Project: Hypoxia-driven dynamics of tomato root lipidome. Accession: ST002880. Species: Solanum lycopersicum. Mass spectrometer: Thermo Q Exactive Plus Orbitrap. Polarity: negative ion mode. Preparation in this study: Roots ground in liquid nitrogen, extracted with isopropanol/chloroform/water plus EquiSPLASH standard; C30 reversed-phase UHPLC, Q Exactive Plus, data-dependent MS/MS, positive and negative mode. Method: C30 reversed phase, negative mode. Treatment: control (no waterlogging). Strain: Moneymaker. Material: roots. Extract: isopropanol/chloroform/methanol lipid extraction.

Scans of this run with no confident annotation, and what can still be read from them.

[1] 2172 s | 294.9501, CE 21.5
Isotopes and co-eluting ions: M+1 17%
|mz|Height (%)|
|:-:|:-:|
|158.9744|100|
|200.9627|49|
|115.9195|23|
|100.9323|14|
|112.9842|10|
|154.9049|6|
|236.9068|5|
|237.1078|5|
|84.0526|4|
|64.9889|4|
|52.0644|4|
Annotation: Reads as inorganic or metal-containing ion. Confidence 0.80.

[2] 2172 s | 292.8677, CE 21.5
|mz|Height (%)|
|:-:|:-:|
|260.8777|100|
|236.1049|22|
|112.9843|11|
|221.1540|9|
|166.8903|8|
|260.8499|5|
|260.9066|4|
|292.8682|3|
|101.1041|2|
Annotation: Reads as inorganic or metal-containing ion. Confidence 0.80.

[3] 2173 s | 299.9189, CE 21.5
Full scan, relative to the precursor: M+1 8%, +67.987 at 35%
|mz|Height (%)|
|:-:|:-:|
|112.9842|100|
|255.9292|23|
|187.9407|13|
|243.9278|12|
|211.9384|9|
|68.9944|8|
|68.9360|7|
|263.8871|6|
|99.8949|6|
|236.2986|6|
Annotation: Reads as inorganic or metal-containing ion. Confidence 0.80.

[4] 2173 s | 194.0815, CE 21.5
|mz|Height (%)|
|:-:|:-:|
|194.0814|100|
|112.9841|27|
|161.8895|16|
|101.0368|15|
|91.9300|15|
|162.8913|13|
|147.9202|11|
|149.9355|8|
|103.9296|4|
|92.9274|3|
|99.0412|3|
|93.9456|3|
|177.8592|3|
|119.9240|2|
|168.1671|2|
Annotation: Reads as inorganic or metal-containing ion. A better scan would help confirm this. Confidence 0.78. The spectrum may be mixed.

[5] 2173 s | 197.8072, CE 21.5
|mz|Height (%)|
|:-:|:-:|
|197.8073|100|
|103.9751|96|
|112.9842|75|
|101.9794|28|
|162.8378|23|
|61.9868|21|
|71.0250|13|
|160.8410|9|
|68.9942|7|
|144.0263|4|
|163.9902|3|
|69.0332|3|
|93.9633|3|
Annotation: Reads as inorganic or metal-containing ion. Confidence 0.80. The spectrum may be mixed.

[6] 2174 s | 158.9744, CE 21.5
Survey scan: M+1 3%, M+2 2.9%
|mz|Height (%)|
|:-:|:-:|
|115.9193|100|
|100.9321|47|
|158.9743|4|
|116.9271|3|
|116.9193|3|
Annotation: Reads as inorganic or metal-containing ion. Confidence 0.80.

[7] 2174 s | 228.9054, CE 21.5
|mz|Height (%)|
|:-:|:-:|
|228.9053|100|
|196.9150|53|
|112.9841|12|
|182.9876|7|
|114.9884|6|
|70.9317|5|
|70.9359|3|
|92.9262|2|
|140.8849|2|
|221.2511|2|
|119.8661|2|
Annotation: Reads as inorganic or metal-containing ion. Confidence 0.80.

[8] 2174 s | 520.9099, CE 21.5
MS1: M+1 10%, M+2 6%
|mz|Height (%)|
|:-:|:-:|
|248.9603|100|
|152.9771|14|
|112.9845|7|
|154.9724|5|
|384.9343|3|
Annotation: Reads as inorganic or metal-containing ion. Confidence 0.80.

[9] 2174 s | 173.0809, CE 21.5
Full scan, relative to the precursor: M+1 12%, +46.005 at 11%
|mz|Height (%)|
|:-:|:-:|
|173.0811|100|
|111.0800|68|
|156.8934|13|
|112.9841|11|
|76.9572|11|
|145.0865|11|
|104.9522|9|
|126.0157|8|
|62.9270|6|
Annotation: Mass differences fit CO to 145.0865. Formula: undetermined. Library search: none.

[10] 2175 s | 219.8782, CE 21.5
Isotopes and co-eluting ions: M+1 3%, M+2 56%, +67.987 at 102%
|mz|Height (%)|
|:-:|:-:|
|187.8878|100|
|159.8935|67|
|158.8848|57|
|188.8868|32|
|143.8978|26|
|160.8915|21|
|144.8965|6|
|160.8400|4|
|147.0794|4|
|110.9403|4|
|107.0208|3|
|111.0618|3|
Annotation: Reads as inorganic or metal-containing ion. Confidence 0.80.

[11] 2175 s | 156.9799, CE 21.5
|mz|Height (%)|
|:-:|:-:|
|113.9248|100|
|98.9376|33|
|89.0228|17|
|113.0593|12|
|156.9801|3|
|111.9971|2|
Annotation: Reads as inorganic or metal-containing ion. Confidence 0.80.

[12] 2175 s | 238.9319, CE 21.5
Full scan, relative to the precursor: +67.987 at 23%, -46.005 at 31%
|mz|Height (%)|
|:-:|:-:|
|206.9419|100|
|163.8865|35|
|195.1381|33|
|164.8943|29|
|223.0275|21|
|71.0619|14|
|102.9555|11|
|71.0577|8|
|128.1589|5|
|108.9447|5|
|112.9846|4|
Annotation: Reads as inorganic or metal-containing ion. Confidence 0.80.

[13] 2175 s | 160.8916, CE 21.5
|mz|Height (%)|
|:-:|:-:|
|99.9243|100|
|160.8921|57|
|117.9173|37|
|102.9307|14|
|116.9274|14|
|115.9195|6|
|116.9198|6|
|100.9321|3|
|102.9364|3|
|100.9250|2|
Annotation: Reads as inorganic or metal-containing ion. Confidence 0.80. The spectrum may be mixed.

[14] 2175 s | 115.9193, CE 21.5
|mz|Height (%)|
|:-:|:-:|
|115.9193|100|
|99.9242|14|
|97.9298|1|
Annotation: Reads as inorganic or metal-containing ion. A better scan would help confirm this. Confidence 0.78.

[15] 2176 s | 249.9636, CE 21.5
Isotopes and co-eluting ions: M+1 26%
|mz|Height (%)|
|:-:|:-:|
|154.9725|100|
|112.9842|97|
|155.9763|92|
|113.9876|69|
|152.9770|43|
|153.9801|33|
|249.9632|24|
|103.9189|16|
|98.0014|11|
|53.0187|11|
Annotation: Reads as inorganic or metal-containing ion. Confidence 0.80.

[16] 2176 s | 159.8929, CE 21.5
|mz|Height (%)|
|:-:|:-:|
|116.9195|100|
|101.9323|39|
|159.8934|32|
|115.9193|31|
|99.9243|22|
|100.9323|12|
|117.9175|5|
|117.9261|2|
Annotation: Reads as inorganic or metal-containing ion. Confidence 0.80. The spectrum may be mixed.

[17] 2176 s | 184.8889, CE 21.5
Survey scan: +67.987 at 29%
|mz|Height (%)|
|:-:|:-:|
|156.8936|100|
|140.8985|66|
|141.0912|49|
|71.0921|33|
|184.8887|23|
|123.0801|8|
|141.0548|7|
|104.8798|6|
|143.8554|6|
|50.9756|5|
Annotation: Mass differences fit CO to 156.8936, CO2 to 140.8985. Formula: undetermined. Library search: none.

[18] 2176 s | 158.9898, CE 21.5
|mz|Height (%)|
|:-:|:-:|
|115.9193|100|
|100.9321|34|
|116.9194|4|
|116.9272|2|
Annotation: Reads as inorganic or metal-containing ion. Confidence 0.80. The spectrum may be mixed.

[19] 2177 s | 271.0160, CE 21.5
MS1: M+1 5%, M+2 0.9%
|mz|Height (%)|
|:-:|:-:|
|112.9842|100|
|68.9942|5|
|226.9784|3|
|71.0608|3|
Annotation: Reads as inorganic or metal-containing ion. Confidence 0.80.

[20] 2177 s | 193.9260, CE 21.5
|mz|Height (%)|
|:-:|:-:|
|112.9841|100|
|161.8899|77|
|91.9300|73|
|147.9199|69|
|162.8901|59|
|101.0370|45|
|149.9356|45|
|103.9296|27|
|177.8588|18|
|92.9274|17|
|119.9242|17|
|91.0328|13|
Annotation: Reads as inorganic or metal-containing ion. Confidence 0.80. The spectrum may be mixed.

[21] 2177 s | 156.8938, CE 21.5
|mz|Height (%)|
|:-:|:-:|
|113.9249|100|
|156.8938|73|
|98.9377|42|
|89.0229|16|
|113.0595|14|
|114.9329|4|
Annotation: Reads as inorganic or metal-containing ion. Confidence 0.80. The spectrum may be mixed.

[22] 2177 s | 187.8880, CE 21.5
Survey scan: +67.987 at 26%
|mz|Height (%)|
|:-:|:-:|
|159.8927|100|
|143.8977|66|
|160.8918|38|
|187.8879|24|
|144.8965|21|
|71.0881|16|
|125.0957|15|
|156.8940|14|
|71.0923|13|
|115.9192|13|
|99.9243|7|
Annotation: Reads as inorganic or metal-containing ion. Confidence 0.80.

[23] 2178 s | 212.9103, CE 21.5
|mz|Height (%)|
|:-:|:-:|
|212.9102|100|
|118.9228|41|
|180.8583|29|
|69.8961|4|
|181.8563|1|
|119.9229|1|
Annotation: Reads as inorganic or metal-containing ion. Confidence 0.80.

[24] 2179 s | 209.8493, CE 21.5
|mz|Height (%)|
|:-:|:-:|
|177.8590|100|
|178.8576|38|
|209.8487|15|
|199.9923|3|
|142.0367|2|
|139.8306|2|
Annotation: Reads as inorganic or metal-containing ion. A better scan would help confirm this. Confidence 0.78.

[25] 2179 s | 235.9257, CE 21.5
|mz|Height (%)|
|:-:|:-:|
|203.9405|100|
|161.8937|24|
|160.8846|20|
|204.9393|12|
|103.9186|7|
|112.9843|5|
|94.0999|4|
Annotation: Reads as inorganic or metal-containing ion. Confidence 0.80. The spectrum may be mixed.
